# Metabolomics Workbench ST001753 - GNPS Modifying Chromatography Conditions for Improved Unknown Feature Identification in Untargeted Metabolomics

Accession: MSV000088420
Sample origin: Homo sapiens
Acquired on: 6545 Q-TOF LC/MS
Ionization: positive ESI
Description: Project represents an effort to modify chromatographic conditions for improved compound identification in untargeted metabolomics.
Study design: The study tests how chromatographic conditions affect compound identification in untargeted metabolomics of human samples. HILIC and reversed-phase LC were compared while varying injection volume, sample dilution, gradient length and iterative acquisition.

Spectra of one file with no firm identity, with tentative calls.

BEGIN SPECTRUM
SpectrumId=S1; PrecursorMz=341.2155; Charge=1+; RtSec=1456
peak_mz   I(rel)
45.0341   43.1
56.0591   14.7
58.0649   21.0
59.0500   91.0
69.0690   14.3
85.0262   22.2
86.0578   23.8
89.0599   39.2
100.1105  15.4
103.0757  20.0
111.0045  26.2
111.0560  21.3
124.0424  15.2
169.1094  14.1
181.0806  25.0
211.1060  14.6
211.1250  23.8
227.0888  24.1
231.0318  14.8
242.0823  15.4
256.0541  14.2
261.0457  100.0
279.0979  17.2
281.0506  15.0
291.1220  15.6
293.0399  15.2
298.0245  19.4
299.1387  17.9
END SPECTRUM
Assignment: Low-mass fragments fit 111.0560 C5H7N2O+, 89.0599 C4H9O2+, 69.0690 C5H9+, 59.0500 C3H7O+, 58.0649 C3H8N+, 45.0341 C2H5O+. Commonly read as 89.0599 (polyethylene glycol unit), though other structures fit. No confident formula. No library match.

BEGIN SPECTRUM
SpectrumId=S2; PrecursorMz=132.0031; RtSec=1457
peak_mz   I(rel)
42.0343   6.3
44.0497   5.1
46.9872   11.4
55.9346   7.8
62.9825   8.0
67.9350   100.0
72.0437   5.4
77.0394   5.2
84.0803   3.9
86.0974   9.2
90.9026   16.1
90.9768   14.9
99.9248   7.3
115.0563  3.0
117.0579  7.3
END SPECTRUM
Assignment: Likely inorganic or metal-containing ion.

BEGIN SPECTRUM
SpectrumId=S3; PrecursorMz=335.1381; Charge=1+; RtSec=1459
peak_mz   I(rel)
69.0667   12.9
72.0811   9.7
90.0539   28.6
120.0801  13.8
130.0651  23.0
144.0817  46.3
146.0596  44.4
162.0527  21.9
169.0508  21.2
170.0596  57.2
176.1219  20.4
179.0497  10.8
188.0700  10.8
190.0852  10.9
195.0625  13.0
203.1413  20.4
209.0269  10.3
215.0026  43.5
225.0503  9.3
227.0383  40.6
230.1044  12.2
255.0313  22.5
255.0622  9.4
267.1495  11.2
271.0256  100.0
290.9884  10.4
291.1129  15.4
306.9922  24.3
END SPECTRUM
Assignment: Low-mass fragments fit 144.0817 C10H10N+, 130.0651 C9H8N+, 120.0801 C8H10N+, 90.0539 C3H8NO2+, 72.0811 C4H10N+. Commonly read as 130.0651 (indole methylene), though other structures fit. No confident formula. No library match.

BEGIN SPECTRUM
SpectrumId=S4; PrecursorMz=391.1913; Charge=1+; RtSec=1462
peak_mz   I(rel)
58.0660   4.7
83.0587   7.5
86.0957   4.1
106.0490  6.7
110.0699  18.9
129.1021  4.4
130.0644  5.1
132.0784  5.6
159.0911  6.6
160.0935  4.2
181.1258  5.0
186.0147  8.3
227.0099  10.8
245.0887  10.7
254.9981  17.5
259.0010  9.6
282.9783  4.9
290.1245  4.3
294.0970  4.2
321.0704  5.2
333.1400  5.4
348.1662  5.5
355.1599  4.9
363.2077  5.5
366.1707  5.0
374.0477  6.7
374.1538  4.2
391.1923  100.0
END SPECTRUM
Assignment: Low-mass fragments fit 159.0911 C10H11N2+, 106.0490 C3H8NO3+, 86.0957 C5H12N+, 58.0660 C3H8N+. Commonly read as 159.0911 (tryptophan immonium), 86.0957 (leucine or isoleucine immonium), though other structures fit. No confident formula. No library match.

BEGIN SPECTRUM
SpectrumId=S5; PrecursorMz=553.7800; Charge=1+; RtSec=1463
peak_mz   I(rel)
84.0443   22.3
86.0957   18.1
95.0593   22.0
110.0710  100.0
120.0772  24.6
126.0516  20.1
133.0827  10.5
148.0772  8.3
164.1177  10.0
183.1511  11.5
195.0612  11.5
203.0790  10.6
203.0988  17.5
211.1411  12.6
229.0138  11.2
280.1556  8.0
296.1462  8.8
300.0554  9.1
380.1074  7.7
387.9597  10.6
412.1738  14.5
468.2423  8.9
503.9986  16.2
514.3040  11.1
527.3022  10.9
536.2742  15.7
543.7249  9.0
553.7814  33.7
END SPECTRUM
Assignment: Low-mass fragments fit 86.0957 C5H12N+, 84.0443 C4H6NO+. Commonly read as 86.0957 (leucine or isoleucine immonium), 84.0443 (glutamate or glutamine fragment), though other structures fit. No confident formula. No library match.

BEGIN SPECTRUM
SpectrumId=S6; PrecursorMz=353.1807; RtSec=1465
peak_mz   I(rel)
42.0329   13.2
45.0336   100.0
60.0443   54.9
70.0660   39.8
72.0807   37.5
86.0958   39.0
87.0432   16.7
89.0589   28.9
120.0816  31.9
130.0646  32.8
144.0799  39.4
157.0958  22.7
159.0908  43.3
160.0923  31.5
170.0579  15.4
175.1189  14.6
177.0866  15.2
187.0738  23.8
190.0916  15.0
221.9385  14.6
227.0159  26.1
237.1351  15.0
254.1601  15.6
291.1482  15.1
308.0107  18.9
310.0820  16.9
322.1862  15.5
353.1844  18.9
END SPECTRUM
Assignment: Low-mass fragments fit 130.0646 C9H8N+, 120.0816 C8H10N+, 89.0589 C4H9O2+, 87.0432 C4H7O2+, 86.0958 C5H12N+, 72.0807 C4H10N+, 70.0660 C4H8N+, 60.0443 C2H6NO+, 45.0336 C2H5O+, 42.0329 C2H4N+. Commonly read as 130.0646 (indole methylene), 120.0816 (phenylalanine immonium), 89.0589 (polyethylene glycol unit), though other structures fit. No confident formula. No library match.

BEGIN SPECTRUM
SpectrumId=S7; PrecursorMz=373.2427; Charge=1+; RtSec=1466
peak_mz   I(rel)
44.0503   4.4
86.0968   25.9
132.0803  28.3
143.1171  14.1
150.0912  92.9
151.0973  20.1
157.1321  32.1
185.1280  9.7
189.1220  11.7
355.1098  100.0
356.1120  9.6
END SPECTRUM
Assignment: Low-mass fragments fit 132.0803 C9H10N+, 86.0968 C5H12N+. Commonly read as 86.0968 (leucine or isoleucine immonium), though other structures fit. No confident formula. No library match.

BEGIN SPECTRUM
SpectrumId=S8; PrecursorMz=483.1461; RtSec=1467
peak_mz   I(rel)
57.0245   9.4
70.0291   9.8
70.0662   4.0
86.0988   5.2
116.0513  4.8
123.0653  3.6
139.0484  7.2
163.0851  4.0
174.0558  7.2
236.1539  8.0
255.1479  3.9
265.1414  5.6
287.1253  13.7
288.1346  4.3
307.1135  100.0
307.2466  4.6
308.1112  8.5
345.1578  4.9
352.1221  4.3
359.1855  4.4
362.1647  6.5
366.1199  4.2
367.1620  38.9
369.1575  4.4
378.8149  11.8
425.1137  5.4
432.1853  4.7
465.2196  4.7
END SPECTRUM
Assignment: Losses from the precursor: C6H8O6 to 307.1135. Low-mass fragments fit 70.0291 C3H4NO+. No confident formula. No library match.

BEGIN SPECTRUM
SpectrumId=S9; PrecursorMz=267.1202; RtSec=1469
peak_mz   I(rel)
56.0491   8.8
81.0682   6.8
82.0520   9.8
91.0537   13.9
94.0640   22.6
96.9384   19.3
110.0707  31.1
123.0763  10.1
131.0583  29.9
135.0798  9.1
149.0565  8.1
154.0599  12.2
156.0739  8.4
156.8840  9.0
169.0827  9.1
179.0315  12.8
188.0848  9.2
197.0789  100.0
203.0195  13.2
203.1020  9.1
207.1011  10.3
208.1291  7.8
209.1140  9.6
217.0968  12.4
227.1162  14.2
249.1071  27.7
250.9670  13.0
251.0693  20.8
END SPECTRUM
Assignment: Tentative composition C12H20NaO5+. The call may need more than this one scan.

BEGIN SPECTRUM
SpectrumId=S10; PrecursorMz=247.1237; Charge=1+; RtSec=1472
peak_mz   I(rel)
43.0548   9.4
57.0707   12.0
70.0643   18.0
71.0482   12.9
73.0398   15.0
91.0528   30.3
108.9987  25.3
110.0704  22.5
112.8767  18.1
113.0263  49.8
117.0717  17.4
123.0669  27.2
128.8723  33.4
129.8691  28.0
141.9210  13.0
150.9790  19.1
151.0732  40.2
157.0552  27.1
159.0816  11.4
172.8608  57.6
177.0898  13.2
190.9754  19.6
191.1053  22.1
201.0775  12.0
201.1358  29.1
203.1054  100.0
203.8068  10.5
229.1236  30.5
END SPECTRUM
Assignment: Low-mass fragments fit 73.0398 C2H5N2O+, 70.0643 C4H8N+, 57.0707 C4H9+, 43.0548 C3H7+. Commonly read as 70.0643 (proline immonium), though other structures fit. No confident formula. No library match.

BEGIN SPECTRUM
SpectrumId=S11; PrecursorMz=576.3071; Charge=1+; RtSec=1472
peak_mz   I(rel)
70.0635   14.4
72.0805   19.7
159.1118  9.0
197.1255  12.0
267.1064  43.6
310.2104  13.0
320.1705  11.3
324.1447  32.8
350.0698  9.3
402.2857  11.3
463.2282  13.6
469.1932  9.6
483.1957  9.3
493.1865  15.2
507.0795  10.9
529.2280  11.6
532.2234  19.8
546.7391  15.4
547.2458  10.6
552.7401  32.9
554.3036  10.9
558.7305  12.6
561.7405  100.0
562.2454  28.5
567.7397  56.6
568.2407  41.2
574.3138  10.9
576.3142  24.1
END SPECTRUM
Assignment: Low-mass fragments fit 72.0805 C4H10N+. No confident formula. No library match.

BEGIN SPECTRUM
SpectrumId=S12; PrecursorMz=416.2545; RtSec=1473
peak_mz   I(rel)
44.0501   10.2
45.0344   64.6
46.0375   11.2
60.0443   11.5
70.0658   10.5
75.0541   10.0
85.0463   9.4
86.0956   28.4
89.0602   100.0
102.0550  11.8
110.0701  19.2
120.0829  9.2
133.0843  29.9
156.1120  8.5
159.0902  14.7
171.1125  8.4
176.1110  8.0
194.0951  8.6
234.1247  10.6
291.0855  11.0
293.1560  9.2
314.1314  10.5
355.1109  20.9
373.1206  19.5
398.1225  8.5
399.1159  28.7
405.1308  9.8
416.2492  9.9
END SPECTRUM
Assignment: Low-mass fragments fit 102.0550 C4H8NO2+, 89.0602 C4H9O2+, 86.0956 C5H12N+, 75.0541 C2H7N2O+, 70.0658 C4H8N+, 60.0443 C2H6NO+, 45.0344 C2H5O+, 44.0501 C2H6N+. Commonly read as 89.0602 (polyethylene glycol unit), 86.0956 (leucine or isoleucine immonium), though other structures fit. No confident formula. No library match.

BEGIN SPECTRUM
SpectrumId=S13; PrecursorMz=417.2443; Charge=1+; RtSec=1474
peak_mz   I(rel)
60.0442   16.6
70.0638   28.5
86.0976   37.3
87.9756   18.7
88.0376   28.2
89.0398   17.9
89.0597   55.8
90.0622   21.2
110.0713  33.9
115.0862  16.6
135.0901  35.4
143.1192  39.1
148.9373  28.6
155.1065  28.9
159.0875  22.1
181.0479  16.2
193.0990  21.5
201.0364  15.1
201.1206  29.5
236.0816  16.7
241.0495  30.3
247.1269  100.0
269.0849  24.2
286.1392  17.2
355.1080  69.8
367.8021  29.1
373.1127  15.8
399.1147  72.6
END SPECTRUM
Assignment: Low-mass fragments fit 115.0862 C5H11N2O+, 89.0597 C4H9O2+, 70.0638 C4H8N+, 60.0442 C2H6NO+. Commonly read as 89.0597 (polyethylene glycol unit), 70.0638 (proline immonium), though other structures fit. No confident formula. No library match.

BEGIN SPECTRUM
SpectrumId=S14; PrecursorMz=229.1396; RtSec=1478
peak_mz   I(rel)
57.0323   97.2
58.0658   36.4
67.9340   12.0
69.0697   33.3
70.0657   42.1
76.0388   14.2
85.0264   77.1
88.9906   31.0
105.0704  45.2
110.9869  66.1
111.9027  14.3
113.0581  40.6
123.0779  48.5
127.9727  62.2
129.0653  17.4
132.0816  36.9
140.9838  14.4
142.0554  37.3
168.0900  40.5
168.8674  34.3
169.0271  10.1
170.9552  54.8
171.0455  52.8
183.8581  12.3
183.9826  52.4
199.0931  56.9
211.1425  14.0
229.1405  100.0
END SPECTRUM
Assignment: No confident formula. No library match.

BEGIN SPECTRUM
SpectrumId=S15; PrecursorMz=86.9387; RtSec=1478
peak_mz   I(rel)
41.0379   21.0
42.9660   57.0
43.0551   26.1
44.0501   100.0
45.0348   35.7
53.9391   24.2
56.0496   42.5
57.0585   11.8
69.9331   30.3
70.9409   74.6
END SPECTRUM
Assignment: No confident formula. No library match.

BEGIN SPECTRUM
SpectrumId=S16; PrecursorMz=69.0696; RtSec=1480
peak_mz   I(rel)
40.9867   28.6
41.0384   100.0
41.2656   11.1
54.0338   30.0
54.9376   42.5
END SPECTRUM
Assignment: Tentative composition C5H9+.

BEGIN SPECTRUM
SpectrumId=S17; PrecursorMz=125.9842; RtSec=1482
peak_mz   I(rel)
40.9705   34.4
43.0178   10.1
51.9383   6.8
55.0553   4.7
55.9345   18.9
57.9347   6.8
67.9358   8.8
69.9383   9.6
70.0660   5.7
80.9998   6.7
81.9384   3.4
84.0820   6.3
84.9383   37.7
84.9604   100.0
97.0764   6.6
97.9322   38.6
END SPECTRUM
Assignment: Likely inorganic or metal-containing ion.

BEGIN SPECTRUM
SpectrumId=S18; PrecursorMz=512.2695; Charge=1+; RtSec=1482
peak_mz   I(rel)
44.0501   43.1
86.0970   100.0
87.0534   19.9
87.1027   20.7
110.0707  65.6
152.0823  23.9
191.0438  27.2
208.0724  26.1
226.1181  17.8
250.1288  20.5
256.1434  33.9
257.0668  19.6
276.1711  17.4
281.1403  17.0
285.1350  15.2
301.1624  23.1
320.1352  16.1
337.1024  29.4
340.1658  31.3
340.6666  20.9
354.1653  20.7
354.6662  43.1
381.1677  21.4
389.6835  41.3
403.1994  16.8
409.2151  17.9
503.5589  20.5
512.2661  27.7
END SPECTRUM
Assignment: Low-mass fragments fit 86.0970 C5H12N+, 44.0501 C2H6N+. Commonly read as 86.0970 (leucine or isoleucine immonium), though other structures fit. No confident formula. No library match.

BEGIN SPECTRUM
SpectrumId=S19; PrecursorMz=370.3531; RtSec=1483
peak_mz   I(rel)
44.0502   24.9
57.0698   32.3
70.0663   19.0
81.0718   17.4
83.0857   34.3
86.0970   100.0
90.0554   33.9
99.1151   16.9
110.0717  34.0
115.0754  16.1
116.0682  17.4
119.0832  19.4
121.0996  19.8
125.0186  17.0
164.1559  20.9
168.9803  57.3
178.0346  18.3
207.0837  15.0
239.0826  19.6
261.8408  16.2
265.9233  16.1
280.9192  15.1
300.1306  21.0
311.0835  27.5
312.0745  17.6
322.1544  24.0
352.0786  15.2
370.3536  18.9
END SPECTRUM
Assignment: Low-mass fragments fit 90.0554 C3H8NO2+, 86.0970 C5H12N+, 83.0857 C6H11+, 70.0663 C4H8N+, 57.0698 C4H9+, 44.0502 C2H6N+. Commonly read as 86.0970 (leucine or isoleucine immonium), 70.0663 (proline immonium), though other structures fit. No confident formula. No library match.
